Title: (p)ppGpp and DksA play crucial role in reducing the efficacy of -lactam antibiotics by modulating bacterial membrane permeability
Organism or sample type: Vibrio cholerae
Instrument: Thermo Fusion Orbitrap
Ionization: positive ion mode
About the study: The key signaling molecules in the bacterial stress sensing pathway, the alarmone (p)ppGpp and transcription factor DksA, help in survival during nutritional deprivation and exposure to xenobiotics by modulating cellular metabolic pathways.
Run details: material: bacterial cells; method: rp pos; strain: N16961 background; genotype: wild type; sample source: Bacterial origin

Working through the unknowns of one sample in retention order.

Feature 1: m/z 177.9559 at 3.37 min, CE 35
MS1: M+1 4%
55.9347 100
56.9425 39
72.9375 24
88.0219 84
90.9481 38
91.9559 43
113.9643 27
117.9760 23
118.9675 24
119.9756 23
Reads as inorganic or metal-containing ion. Estimated probability 0.80.

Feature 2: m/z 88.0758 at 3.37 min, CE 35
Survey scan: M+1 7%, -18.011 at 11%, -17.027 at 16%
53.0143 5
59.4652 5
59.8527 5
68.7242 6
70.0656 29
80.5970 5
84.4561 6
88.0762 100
The ion is C4H10NO+. This scan alone may not settle the call.

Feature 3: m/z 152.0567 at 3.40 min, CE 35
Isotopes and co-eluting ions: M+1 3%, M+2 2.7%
59.0495 27
110.0353 30 C4H4N3O+
152.0577 100 precursor
The ion is C5H6N5O+. This scan alone may not settle the call. Estimated probability 0.98.

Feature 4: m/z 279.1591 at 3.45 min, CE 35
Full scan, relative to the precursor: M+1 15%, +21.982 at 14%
57.0703 11 C4H9+
59.0494 3
121.0289 2
149.0240 100 C8H5O3+
201.0470 2
219.0579 5
[M+H]+ of C16H22O4; probably Dibutyl phthalate, CCCCOC(=O)c1ccccc1C(=O)OCCCC or a near isomer. Class: Benzene and substituted derivatives. Estimated probability 0.82.
Ranked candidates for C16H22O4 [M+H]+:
- Dibutyl phthalate, CCCCOC(=O)c1ccccc1C(=O)OCCCC, p=82%
- Diisobutyl phthalate, CC(C)COC(=O)c1ccccc1C(=O)OCC(C)C, p=6%
- something else, p=12%

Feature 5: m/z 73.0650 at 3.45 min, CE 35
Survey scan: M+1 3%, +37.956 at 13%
50.3170 13
50.4309 11
52.0633 10
53.4247 10
54.4791 13
55.0546 100 C4H7+
55.7700 11
73.0653 60 precursor
Likely formula C4H8O ([M+H]+, ion C4H9O+). Estimated probability 0.82.
Ranked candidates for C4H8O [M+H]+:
- Butanone, CCC(C)=O, p=16%
- 2-methylpropanal, CC(C)C=O, p=9%
- Butanal, CCCC=O, p=5%
- Cyclobutanol, OC1CCC1, p=4%
- something else, p=66%

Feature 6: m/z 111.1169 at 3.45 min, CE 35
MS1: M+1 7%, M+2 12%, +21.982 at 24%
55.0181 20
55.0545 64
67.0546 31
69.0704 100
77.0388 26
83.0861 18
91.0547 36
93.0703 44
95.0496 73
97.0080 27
The ion is C8H15+.

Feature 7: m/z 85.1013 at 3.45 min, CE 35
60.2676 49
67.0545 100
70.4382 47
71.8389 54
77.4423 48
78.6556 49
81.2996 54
Tentative composition C6H13+. This scan alone may not settle the call. Much of the strong signal is not assigned to this ion. The spectrum may be mixed.

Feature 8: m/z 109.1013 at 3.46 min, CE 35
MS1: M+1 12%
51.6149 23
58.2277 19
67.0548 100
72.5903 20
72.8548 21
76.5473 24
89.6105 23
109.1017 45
The ion is C8H13+. This scan alone may not settle the call.
